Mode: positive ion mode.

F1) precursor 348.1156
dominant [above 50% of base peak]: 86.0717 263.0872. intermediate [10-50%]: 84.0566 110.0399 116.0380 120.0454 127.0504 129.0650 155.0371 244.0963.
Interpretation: Small ions: 129.0650 C5H9N2O2+. Retention 2.3 min.

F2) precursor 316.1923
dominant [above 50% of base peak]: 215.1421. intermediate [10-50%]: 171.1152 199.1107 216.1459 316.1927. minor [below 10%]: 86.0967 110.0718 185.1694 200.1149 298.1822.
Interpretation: Tentative formulas, best first: C19H26NO3+, score 0.81; C16H30NO3S+, score 0.19. The first would be C19H25NO3 as [M+H]+. Under C19H26NO3+: fragment formulas: 215.1421 C15H19O+, 199.1107 C14H15O+, 171.1152 C13H15+, 86.0967 C5H12N+. Retention 0.5 min.

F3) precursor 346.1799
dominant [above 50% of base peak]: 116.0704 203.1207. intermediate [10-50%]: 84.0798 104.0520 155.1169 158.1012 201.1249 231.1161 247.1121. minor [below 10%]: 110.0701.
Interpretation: Tentatively Val-Met-Pro, CSCCC(NC(=O)C(N)C(C)C)C(=O)N1CCCC1C(=O)O or a related isomer (C15H27N3O4S, [M+H]+). Class: Carboxylic acids and derivatives. Retention 1.3 min.
Ranked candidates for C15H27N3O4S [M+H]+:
- Val-Met-Pro, CSCCC(NC(=O)C(N)C(C)C)C(=O)N1CCCC1C(=O)O, p=62%
- something else, p=38%
Peak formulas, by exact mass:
- 84.0798: C5H10N+
- 104.0520: C4H10NS+
- 110.0701: C5H8N3+
- 116.0704: C5H10NO2+
- 155.1169: C8H15N2O+
- 201.1249: C12H15N3+•
- 203.1207: C9H19N2OS+
- 231.1161: C10H19N2O2S+
- 247.1121: C10H19N2O3S+ loss of C5H9NO

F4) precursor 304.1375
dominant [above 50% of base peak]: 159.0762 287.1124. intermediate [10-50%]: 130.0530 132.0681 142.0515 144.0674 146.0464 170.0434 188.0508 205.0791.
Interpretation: No confident match or formula. Retention 2.2 min.

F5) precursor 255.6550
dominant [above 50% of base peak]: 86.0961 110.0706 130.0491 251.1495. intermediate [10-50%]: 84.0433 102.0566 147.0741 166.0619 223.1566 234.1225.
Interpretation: No annotation. Retention 1.1 min.

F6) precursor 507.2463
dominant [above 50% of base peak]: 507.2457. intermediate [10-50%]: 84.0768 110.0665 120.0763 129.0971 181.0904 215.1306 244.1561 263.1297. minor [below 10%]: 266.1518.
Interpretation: Best ion formula, uncertain: C24H35N4O8+. A better scan would help confirm this. Retention 2.2 min.
Ranked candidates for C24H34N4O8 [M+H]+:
- CC(C)C(NC(=O)C1CCCN1C(=O)C(N)Cc1ccc(O)cc1)C(=O)NC(CCC(=O)O)C(=O)O (in silico), p=10%
- something else, p=90%
Peak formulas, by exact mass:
- 120.0763: C3H10N3O2+
- 215.1306: C14H17NO+•
- 244.1561: C15H20N2O+•
- 507.2457: C24H35N4O8+ (precursor)

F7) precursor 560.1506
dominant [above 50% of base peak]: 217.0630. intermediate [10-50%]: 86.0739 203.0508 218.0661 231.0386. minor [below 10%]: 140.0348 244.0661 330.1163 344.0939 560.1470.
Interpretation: Tentative formulas, best first: C25H26N3O12+, score 0.34. Retention 2.3 min.

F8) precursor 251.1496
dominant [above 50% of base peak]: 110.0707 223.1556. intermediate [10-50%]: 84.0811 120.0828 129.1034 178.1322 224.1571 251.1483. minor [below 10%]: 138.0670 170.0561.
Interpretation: Best ion formula, uncertain: C12H19N4O2+. Class: Carboxylic acids and derivatives. Retention 1.0 min.
Ranked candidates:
- Histidinyl-Isoleucine, CCC(C)C(NC(=O)C(N)Cc1c[nH]cn1)C(=O)O as [M+H-H2O]+, p=30%
- Histidinyl-Leucine, CC(C)CC(NC(=O)C(N)Cc1c[nH]cn1)C(=O)O as [M+H-H2O]+, p=13%
- Cyclo(histidyl-leucyl), CC(C)CC1NC(=O)C(Cc2cnc[nH]2)NC1=O as [M+H]+, p=5%
- something else, p=52%
Peak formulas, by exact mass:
- 84.0811: C5H10N+
- 110.0707: C5H8N3+
- 178.1322: C10H16N3+ loss of C2H3NO2
- 223.1556: C11H19N4O+ loss of CO
- 251.1483: C12H19N4O2+ (precursor)

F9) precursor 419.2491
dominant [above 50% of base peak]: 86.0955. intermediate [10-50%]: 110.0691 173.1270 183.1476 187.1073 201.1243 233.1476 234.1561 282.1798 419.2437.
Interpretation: Ion C18H35N4O7+, likely [M+H]+ of C18H34N4O7; structure open. Class: Polypeptides. A better scan would help confirm this. Retention 1.8 min.
Peak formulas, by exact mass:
- 86.0955: C5H12N+
- 173.1270: C8H17N2O2+
- 183.1476: C10H19N2O+
- 187.1073: C8H15N2O3+
- 201.1243: C9H17N2O3+
- 233.1476: C10H21N2O4+
- 282.1798: C14H24N3O3+

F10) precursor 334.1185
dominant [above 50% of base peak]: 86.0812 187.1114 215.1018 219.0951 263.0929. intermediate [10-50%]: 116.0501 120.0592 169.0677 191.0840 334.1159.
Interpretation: Small ions: 116.0501 C8H6N+. Retention 2.2 min.

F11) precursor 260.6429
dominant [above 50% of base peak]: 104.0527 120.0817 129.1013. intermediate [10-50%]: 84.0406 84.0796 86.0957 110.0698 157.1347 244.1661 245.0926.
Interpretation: No annotation. Retention 1.3 min.

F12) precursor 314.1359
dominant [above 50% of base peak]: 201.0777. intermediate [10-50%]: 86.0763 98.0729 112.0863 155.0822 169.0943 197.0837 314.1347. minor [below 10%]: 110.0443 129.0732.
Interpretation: No annotation. Retention 2.3 min.

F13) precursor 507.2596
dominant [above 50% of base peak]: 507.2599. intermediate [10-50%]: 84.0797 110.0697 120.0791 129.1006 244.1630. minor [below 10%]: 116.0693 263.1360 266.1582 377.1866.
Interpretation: Small ions: 116.0693 C5H10NO2+, 84.0797 C5H10N+. Often a marker: 84.0797 (lysine or pipecolate immonium); isomers are possible. Retention 2.2 min.

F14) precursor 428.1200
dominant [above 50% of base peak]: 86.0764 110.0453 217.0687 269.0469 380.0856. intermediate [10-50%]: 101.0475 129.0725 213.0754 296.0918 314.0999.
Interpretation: Not annotated. Retention 2.3 min.

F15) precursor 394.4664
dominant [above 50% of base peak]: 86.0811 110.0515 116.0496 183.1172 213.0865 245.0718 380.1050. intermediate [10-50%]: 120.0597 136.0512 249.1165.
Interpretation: Small ions: 116.0496 C8H6N+. Retention 2.2 min.

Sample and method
Organism listed for the study: Homo sapiens
Instrument: maXis
Extract: SPE, 100% methanol elution
Strain: Bifidobacterium sp. MSTE12
Setting: anaerobic
Method: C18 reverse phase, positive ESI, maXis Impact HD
Material: culture supernatant
Medium: tryptic soy broth
Title: HMP cultures full set
Keywords: bacteria, cultures, gut
Repository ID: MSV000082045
